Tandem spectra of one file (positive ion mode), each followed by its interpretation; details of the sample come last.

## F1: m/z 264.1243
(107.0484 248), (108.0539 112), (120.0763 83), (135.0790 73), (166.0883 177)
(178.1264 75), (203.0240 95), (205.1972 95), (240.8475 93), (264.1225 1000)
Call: Tentative composition C14H18NO4+. A better scan would help confirm this. tR 2.8 min.

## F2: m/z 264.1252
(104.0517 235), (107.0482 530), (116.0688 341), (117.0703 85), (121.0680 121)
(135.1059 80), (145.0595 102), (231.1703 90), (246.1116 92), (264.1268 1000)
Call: By mass alone: 116.0688 C5H10NO2+. Formula candidates: C11H22NO4S+ (score 0.26, explains 54%). tR 2.8 min.

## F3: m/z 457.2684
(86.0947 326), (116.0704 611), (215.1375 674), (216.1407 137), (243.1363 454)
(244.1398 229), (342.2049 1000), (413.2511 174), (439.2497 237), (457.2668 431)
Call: Tentative composition C21H37N4O7+. A better scan would help confirm this. (p = 0.64). tR 2.8 min.
Fragment ions: m/z 86.0947 C5H12N+; m/z 116.0704 C5H10NO2+; m/z 215.1375 C10H19N2O3+; m/z 457.2668 C21H37N4O7+ precursor

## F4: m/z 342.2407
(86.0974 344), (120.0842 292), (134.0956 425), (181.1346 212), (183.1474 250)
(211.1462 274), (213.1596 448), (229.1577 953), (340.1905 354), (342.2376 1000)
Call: The ion is C17H32N3O4+. A better scan would help confirm this. tR 2.8 min.

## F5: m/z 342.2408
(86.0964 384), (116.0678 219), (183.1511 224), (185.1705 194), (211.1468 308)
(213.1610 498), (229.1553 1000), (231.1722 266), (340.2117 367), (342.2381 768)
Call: Likely formula C17H31N3O4 ([M+H]+, ion C17H32N3O4+). A better scan would help confirm this. (p = 0.86). tR 2.8 min.
Fragment ions: m/z 86.0964 C5H12N+; m/z 183.1511 C10H19N2O+; m/z 211.1468 C16H19+; m/z 213.1610 C11H21N2O2+; m/z 229.1553 C11H21N2O3+; m/z 342.2381 C17H32N3O4+ precursor
Structure candidates for C17H31N3O4 [M+H]+, most likely first: 19% diprotin A, CCC(C)C(N)C(=O)N1CCCC1C(=O)NC(C(=O)O)C(C)CC; 5% Ile-Ile-Pro, CCC(C)C(N)C(=O)NC(C(=O)N1CCCC1C(=O)O)C(C)CC; 4% Leu-Ile-Pro, CCC(C)C(NC(=O)C(N)CC(C)C)C(=O)N1CCCC1C(=O)O; 4% CCC(C)C(N)C(=O)N1CCC(C(=O)NC(C(=O)O)C(C)C)CC1; 4% Ile-Leu-Pro, CCC(C)C(N)C(=O)NC(CC(C)C)C(=O)N1CCCC1C(=O)O; 64% none of these

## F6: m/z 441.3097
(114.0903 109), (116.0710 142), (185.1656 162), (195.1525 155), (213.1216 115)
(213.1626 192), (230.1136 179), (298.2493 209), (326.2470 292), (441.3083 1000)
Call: Likely formula C22H40N4O5 ([M+H]+, ion C22H41N4O5+). A better scan would help confirm this. (p = 0.86). tR 2.8 min.
Fragment ions: m/z 114.0903 C6H12NO+; m/z 116.0710 C5H10NO2+; m/z 185.1656 C10H21N2O+; m/z 213.1626 C16H21+; m/z 230.1136 C9H16N3O4+; m/z 298.2493 C16H32N3O2+; m/z 441.3083 C22H41N4O5+ precursor

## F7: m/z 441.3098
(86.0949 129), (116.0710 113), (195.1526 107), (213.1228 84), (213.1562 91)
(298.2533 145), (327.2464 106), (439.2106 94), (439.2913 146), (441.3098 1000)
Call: The ion is C22H41N4O5+. A better scan would help confirm this. tR 2.9 min.

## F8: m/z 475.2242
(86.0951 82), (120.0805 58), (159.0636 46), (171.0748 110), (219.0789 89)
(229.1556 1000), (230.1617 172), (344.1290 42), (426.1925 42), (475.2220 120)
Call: Likely formula C20H34N4O7S ([M+H]+, ion C20H35N4O7S+). A better scan would help confirm this. (p = 0.92). tR 2.9 min.
Fragment ions: m/z 86.0951 C5H12N+; m/z 120.0805 C8H10N+; m/z 171.0748 C7H11N2O3+; m/z 229.1556 C11H21N2O3+; m/z 475.2220 C20H35N4O7S+ precursor
Structure candidates for C20H34N4O7S [M+H]+, most likely first: 8% CCC(C)C(NC(=O)C1CCCN1C(=O)C(CCSC)NC(=O)C(N)CC(=O)O)C(=O)O (in silico); 3% CSCCC(NC(=O)C(N)CC(=O)O)C(=O)N1CCCC1C(=O)NC(CC(C)C)C(=O)O (in silico); 89% none of these

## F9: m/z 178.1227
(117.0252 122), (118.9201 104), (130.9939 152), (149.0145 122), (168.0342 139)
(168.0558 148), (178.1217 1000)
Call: Tentative composition C11H16NO+. tR 2.9 min.

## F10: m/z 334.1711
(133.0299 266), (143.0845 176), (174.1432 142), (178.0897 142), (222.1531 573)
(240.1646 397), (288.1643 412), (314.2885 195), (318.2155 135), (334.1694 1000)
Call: Likely formula C15H27NO5S ([M+H]+, ion C15H28NO5S+). Class: Carboxylic acids and derivatives. A better scan would help confirm this. (p = 0.82). tR 2.9 min.
Fragment ions: m/z 143.0845 C11H11+; m/z 178.0897 C7H16NO2S+; m/z 222.1531 C10H24NO2S+; m/z 288.1643 C14H26NO3S+ (CH2O2 lost); m/z 334.1694 C15H28NO5S+ precursor
Structure candidates for C15H27NO5S [M+H]+, most likely first: 13% CSCCC(NC(=O)CCCCCCCCC(=O)O)C(=O)O (in silico); 87% none of these

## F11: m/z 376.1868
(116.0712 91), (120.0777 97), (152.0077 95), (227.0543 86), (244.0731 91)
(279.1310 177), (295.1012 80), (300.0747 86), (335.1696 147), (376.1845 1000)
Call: Likely formula C19H25N3O5 ([M+H]+, ion C19H26N3O5+). A better scan would help confirm this. (p = 0.74). tR 2.9 min.
Fragment ions: m/z 116.0712 C5H10NO2+; m/z 120.0777 C3H10N3O2+; m/z 279.1310 C14H19N2O4+ (C5H7NO lost); m/z 376.1845 C19H26N3O5+ precursor

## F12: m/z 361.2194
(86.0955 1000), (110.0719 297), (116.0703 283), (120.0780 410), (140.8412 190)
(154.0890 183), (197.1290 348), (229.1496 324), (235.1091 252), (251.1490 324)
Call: By mass alone: 116.0703 C5H10NO2+, 86.0955 C5H12N+. Possible markers: 86.0955 (leucine or isoleucine immonium). tR 2.9 min.

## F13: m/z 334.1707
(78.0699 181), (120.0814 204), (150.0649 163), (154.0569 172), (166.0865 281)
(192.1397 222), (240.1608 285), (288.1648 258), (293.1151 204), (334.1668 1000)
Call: Likely formula C15H27NO5S ([M+H]+, ion C15H28NO5S+). A better scan would help confirm this. (p = 0.71). tR 3.0 min.
Fragment ions: m/z 120.0814 C8H10N+; m/z 166.0865 C9H12NO2+; m/z 240.1608 C13H22NO3+ (C2H6O2S lost); m/z 288.1648 C14H26NO3S+ (CH2O2 lost); m/z 334.1668 C15H28NO5S+ precursor
Structure candidates for C15H27NO5S [M+H]+, most likely first: 10% CSCCC(NC(=O)CCCCCCCCC(=O)O)C(=O)O (in silico); 90% none of these

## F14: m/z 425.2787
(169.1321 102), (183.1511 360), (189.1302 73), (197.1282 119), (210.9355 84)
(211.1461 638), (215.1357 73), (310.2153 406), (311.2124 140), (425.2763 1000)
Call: Tentative composition C21H37N4O5+. A better scan would help confirm this. (p = 0.77). tR 3.0 min.
Fragment ions: m/z 169.1321 C9H17N2O+; m/z 183.1511 C10H19N2O+; m/z 197.1282 C10H17N2O2+; m/z 311.2124 C20H27N2O+; m/z 425.2763 C21H37N4O5+ precursor

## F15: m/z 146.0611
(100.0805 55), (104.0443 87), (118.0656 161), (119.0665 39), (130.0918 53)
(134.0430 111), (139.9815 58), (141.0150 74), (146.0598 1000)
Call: The ion is C9H8NO+. A better scan would help confirm this. tR 3.0 min.

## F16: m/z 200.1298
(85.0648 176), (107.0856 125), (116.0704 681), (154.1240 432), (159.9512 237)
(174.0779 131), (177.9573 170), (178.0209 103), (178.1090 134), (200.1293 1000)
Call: Tentative composition C10H18NO3+. tR 3.0 min.

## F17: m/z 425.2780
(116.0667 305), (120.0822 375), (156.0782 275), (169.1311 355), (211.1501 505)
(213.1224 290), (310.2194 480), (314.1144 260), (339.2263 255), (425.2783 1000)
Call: Tentative composition C21H37N4O5+. A better scan would help confirm this. (p = 0.76). tR 3.0 min.
Fragment ions: m/z 120.0822 C8H10N+; m/z 211.1501 C16H19+; m/z 213.1224 C10H17N2O3+; m/z 339.2263 C18H31N2O4+ (C3H6N2O lost); m/z 425.2783 C21H37N4O5+ precursor

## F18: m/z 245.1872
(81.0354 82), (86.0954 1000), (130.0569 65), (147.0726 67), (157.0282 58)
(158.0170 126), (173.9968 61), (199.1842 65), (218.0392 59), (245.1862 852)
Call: Likely formula C12H24N2O3 ([M+H]+, ion C12H25N2O3+). Class: Carboxylic acids and derivatives. A better scan would help confirm this. (p = 0.82). tR 3.1 min.
Fragment ions: m/z 86.0954 C5H12N+; m/z 245.1862 C12H25N2O3+ precursor
Structure candidates for C12H24N2O3 [M+H]+, most likely first: 11% Leucylleucine, CC(C)CC(N)C(=O)NC(CC(C)C)C(=O)O; 5% H-Leu-Ile-OH, CCC(C)C(NC(=O)C(N)CC(C)C)C(=O)O; 84% none of these

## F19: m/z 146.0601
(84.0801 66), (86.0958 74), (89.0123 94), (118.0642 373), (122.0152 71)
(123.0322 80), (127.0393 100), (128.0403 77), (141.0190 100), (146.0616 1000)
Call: The ion is C9H8NO+. tR 3.1 min.

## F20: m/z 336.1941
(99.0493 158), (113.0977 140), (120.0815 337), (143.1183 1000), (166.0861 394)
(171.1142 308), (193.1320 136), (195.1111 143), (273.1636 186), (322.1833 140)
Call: Likely formula C17H25N3O4 ([M+H]+, ion C17H26N3O4+). A better scan would help confirm this. (p = 0.78). tR 3.1 min.
Fragment ions: m/z 113.0977 C7H13O+; m/z 120.0815 C8H10N+; m/z 143.1183 C7H15N2O+; m/z 166.0861 C9H12NO2+; m/z 171.1142 C8H15N2O2+; m/z 193.1320 C11H17N2O+; m/z 195.1111 C10H15N2O2+
Structure candidates for C17H25N3O4 [M+H]+, most likely first: 24% Gly-Leu-Phe, CC(C)CC(NC(=O)CN)C(=O)NC(Cc1ccccc1)C(=O)O; 15% Leu-Gly-Phe, CC(C)CC(N)C(=O)NCC(=O)NC(Cc1ccccc1)C(=O)O; 5% Gly-Ile-Phe, CCC(C)C(NC(=O)CN)C(=O)NC(Cc1ccccc1)C(=O)O; 56% none of these

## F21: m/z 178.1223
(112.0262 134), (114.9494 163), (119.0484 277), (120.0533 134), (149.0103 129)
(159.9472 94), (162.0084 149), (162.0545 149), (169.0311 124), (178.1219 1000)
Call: Tentative composition C11H16NO+. A better scan would help confirm this. tR 3.1 min.

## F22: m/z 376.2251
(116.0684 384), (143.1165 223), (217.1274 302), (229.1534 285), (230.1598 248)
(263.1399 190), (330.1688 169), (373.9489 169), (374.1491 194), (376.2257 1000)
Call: Tentative composition C20H30N3O4+. A better scan would help confirm this. tR 3.1 min.

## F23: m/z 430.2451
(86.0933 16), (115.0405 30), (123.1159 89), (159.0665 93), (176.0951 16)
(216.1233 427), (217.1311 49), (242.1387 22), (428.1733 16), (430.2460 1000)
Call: [M+H]+ of C21H35NO8, probably COC(=O)CCC(=O)OCCN1C(C)(C)CC(OC(=O)CCC(=O)OC)CC1(C)C. (p = 0.75). tR 3.1 min.
Fragment ions: m/z 115.0405 C5H7O3+; m/z 123.1159 C9H15+; m/z 159.0665 C7H11O4+; m/z 216.1233 C10H18NO4+; m/z 242.1387 C12H20NO4+; m/z 430.2460 C21H36NO8+ precursor
Structure candidates for C21H35NO8 [M+H]+, most likely first: 75% COC(=O)CCC(=O)OCCN1C(C)(C)CC(OC(=O)CCC(=O)OC)CC1(C)C; 25% none of these

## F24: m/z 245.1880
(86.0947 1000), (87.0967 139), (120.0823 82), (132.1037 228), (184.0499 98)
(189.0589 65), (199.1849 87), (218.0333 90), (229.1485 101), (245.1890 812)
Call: Formula candidates: C12H25N2O3+ (score 0.17, explains 28%). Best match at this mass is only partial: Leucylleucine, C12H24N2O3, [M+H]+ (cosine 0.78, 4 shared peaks). tR 3.1 min.

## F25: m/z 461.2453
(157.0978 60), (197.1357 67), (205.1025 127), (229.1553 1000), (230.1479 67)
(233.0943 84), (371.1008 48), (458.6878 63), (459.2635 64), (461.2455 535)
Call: Likely formula C20H36N4O6S ([M+H]+, ion C20H37N4O6S+). A better scan would help confirm this. (p = 0.90). tR 3.1 min.
Fragment ions: m/z 157.0978 C7H13N2O2+; m/z 197.1357 C12H21S+; m/z 229.1553 C11H21N2O3+; m/z 230.1479 C10H20N3O3+; m/z 461.2455 C20H37N4O6S+ precursor
Structure candidates for C20H36N4O6S [M+H]+, most likely first: 11% CCC(C)C(NC(=O)C1CCCN1C(=O)C(CCSC)NC(=O)C(N)C(C)O)C(=O)O (in silico); 5% CSCCC(NC(=O)C(N)C(C)O)C(=O)N1CCCC1C(=O)NC(CC(C)C)C(=O)O (in silico); 84% none of these

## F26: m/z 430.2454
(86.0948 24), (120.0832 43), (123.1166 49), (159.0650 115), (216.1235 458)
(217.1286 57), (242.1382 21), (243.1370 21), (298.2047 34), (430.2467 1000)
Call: [M+H]+ of C21H35NO8, probably COC(=O)CCC(=O)OCCN1C(C)(C)CC(OC(=O)CCC(=O)OC)CC1(C)C. A better scan would help confirm this. (p = 0.73). tR 3.1 min.
Fragment ions: m/z 86.0948 C5H12N+; m/z 123.1166 C9H15+; m/z 159.0650 C7H11O4+; m/z 216.1235 C10H18NO4+; m/z 242.1382 C12H20NO4+; m/z 430.2467 C21H36NO8+ precursor
Structure candidates for C21H35NO8 [M+H]+, most likely first: 73% COC(=O)CCC(=O)OCCN1C(C)(C)CC(OC(=O)CCC(=O)OC)CC1(C)C; 27% none of these

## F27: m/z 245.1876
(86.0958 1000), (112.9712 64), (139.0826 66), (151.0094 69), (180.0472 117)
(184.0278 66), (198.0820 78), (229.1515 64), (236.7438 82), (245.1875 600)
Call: [M+H]+ of C12H24N2O3; a weak lead is Leucylleucine, CC(C)CC(N)C(=O)NC(CC(C)C)C(=O)O or something close to it. Class: Carboxylic acids and derivatives. (p = 0.53). tR 3.1 min.
Fragment ions: m/z 86.0958 C5H12N+; m/z 245.1875 C12H25N2O3+ precursor
Structure candidates for C12H24N2O3 [M+H]+, most likely first: 22% Leucylleucine, CC(C)CC(N)C(=O)NC(CC(C)C)C(=O)O; 4% H-Leu-Ile-OH, CCC(C)C(NC(=O)C(N)CC(C)C)C(=O)O; 74% none of these

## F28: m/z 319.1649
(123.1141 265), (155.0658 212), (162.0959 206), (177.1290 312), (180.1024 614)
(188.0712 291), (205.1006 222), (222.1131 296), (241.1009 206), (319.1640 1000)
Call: Likely formula C17H22N2O4 ([M+H]+, ion C17H23N2O4+). A better scan would help confirm this. (p = 0.74). tR 3.1 min.
Fragment ions: m/z 177.1290 C12H17O+; m/z 180.1024 C10H14NO2+; m/z 188.0712 C11H10NO2+; m/z 205.1006 C16H13+; m/z 222.1131 C12H16NO3+ (C5H7NO lost); m/z 319.1640 C17H23N2O4+ precursor

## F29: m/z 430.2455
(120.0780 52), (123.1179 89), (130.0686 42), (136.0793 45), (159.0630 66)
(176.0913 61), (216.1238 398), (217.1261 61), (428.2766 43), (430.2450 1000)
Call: [M+H]+ of C21H35NO8; best candidate, uncertain: COC(=O)CCC(=O)OCCN1C(C)(C)CC(OC(=O)CCC(=O)OC)CC1(C)C. A better scan would help confirm this. (p = 0.59). tR 3.1 min.
Fragment ions: m/z 123.1179 C9H15+; m/z 176.0913 C7H14NO4+; m/z 216.1238 C10H18NO4+; m/z 430.2450 C21H36NO8+ precursor
Structure candidates for C21H35NO8 [M+H]+, most likely first: 59% COC(=O)CCC(=O)OCCN1C(C)(C)CC(OC(=O)CCC(=O)OC)CC1(C)C; 41% none of these

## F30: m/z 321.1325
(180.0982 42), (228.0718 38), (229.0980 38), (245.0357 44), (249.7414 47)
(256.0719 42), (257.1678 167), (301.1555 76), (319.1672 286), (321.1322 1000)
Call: Tentative composition C15H22NaO6+. This spectrum alone may not be enough to confirm it. tR 3.1 min.

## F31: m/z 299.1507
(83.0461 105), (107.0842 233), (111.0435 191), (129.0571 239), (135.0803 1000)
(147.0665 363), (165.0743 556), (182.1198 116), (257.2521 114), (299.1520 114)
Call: Formula candidates: C15H23O6+ (score 0.22, explains 56%). tR 3.2 min.

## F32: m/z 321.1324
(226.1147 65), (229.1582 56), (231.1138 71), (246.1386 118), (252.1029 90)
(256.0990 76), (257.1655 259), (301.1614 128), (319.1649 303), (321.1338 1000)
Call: No annotation. tR 3.2 min.

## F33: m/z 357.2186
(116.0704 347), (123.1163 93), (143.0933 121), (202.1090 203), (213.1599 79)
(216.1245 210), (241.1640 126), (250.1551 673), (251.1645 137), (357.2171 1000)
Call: By mass alone: 116.0704 C5H10NO2+. Formula candidates: C21H29N2O3+ (score 0.13, explains 73%). tR 3.2 min.

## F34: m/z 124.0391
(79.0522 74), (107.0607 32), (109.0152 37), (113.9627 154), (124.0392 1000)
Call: Tentative composition C6H6NO2+. tR 3.2 min.

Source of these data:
Sample origin: Mus musculus
Mass spectrometer: maXis
Study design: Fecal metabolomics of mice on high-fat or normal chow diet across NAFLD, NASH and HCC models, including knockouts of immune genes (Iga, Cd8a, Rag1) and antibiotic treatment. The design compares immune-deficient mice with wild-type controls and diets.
Extract: ethanol-water (9:1)
Treatment: high-fat diet
Antibiotics: none
Health: obese no IgA
Genotype: Iga knockout
Time: 11 months
Material: feces
Method: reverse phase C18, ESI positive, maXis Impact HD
Strain: C57Bl/6
Data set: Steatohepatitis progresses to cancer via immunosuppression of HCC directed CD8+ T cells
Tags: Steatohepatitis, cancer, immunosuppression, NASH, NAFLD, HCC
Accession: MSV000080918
